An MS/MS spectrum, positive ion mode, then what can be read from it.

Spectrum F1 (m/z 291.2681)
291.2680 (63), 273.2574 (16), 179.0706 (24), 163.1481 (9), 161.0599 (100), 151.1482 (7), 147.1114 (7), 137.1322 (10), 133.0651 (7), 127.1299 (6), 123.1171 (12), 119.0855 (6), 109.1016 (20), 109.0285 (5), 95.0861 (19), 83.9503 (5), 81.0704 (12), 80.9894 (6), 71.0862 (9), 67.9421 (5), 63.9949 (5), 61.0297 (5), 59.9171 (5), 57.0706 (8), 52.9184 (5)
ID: Fragment formulas: 109.1016 C8H13+, 95.0861 C7H11+. Ion formula C20H35O+; adduct and structure open. RT 16.6 min.

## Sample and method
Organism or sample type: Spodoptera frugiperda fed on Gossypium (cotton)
Acquired on: Q Exactive
Preparation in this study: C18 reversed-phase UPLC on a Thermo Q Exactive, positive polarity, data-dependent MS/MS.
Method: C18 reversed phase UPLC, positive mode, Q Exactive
Material: larval midgut content
Dataset: Massive Cotton pos gutcontent faeces
